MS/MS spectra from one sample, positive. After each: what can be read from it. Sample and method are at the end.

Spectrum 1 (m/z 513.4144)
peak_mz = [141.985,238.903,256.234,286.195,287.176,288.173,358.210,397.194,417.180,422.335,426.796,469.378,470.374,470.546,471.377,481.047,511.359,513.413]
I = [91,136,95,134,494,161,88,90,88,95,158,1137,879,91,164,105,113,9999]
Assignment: No confident formula. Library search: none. Observed at 13.7 min.

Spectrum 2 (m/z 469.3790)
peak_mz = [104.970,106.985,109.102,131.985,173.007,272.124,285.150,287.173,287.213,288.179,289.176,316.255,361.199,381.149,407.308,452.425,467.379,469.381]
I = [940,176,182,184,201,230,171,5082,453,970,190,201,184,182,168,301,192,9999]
assignment = ["H3NaO3P+","","","","","","","C13H29NaO3P+","","","","","","","","","","C26H55NaO3P+ (precursor)"]
Assignment: [M+Na]+ of C26H55O3P; probably ditridecyl hydrogen phosphite, CCCCCCCCCCCCCOP(O)OCCCCCCCCCCCCC or a near isomer. Confidence 0.71. Observed at 13.8 min.
Possible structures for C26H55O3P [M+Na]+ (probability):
  ditridecyl hydrogen phosphite, CCCCCCCCCCCCCOP(O)OCCCCCCCCCCCCC (0.71)
  not listed (0.29)

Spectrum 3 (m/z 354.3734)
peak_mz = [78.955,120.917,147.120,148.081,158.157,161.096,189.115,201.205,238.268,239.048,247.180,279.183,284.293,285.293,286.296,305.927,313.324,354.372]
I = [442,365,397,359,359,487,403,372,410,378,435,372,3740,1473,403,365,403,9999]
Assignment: Likely formula C23H47NO ([M+H]+, ion C23H48NO+). Observed at 13.9 min.

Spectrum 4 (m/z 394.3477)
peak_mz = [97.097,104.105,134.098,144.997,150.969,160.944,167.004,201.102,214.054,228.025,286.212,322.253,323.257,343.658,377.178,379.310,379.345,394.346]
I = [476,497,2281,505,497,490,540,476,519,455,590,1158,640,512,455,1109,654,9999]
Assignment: Ion formula C28H44N+; adduct and structure open. A better scan would help confirm this. Observed at 14.1 min.

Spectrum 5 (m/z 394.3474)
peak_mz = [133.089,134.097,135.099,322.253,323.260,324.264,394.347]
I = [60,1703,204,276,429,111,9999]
assignment = ["","C9H12N+","","C23H32N+ (*C(C)(C)c1ccc(Nc2ccc(C(C)(C)CC(C)(C)C)cc2)cc1)","","","C28H44N+ (precursor)"]
Assignment: [M+H]+ of C28H43N, probably DODPA, CC(C)(C)CC(C)(C)c1ccc(Nc2ccc(C(C)(C)CC(C)(C)C)cc2)cc1. Confidence 0.71. Observed at 14.1 min.
Possible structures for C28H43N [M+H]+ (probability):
  DODPA, CC(C)(C)CC(C)(C)c1ccc(Nc2ccc(C(C)(C)CC(C)(C)C)cc2)cc1 (0.71)
  CCCCCC(C)(C)c1ccc(Nc2ccc(C(C)(C)CCCCC)cc2)cc1 (0.12)
  CCC(C)(C)C(C)(C)c1ccc(Nc2ccc(C(C)(C)C(C)(C)CC)cc2)cc1 (0.04)
  not listed (0.13)

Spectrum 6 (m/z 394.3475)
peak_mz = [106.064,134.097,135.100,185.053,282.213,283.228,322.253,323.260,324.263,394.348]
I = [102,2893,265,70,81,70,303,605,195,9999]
assignment = ["","C9H12N+","","","","","C23H32N+ loss of C5H12","","","C28H44N+ (precursor)"]
Assignment: Tentatively DODPA, CC(C)(C)CC(C)(C)c1ccc(Nc2ccc(C(C)(C)CC(C)(C)C)cc2)cc1 (C28H43N, [M+H]+). Confidence 0.70. Observed at 14.2 min.
Possible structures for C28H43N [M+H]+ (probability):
  DODPA, CC(C)(C)CC(C)(C)c1ccc(Nc2ccc(C(C)(C)CC(C)(C)C)cc2)cc1 (0.70)
  CCCCCC(C)(C)c1ccc(Nc2ccc(C(C)(C)CCCCC)cc2)cc1 (0.12)
  CCC(C)(C)C(C)(C)c1ccc(Nc2ccc(C(C)(C)C(C)(C)CC)cc2)cc1 (0.04)
  not listed (0.14)

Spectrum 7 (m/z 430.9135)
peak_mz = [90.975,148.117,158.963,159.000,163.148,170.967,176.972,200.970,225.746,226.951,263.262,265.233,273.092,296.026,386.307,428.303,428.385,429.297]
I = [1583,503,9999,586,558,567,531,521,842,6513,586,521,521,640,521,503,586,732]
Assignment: Reads as inorganic or metal-containing ion. A better scan would help confirm this. Confidence 0.68. Observed at 16.1 min.

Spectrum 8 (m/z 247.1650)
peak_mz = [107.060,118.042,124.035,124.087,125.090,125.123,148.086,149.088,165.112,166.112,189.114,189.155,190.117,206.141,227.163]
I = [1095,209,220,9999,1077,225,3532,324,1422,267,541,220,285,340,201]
assignment = ["C6H7N2+","","","C6H10N3+","","","C8H10N3+ loss of C4H9N3","","C8H13N4+ loss of C4H6N2","","C10H13N4+ loss of C2H6N2","","","",""]
Assignment: Best ion formula, uncertain: C12H19N6+. Confidence 0.74. Observed at 16.2 min.

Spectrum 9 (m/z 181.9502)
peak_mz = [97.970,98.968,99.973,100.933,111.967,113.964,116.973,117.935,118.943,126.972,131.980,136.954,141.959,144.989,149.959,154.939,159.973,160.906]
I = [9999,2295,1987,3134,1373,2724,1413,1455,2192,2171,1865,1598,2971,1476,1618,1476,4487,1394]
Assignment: Reads as inorganic or metal-containing ion. A better scan would help confirm this. Confidence 0.78. Observed at 16.5 min.

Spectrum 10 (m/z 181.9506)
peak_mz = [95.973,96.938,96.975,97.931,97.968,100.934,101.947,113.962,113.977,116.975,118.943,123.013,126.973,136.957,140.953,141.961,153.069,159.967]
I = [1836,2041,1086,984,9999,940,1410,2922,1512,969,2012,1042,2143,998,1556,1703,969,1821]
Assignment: Reads as inorganic or metal-containing ion. A better scan would help confirm this. Confidence 0.78. Observed at 16.6 min.

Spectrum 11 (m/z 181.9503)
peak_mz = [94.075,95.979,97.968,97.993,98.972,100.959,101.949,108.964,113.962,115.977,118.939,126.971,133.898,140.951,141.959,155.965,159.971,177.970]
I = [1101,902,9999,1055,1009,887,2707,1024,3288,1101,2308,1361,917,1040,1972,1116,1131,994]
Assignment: Reads as inorganic or metal-containing ion. A better scan would help confirm this. Confidence 0.78. Observed at 16.6 min.

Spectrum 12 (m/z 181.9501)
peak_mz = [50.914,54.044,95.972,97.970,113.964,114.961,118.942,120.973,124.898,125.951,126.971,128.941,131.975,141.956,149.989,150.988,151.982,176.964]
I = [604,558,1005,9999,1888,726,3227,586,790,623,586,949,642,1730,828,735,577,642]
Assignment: Reads as inorganic or metal-containing ion. Confidence 0.80. Observed at 16.7 min.

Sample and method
Species: Homo sapiens
Mass spectrometer: maXis
Sample metadata: blank injection
Study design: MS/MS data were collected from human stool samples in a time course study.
Method: maXis instrument, MS/MS
Material: stool
Study: Human Stool Study from Human Stool
MassIVE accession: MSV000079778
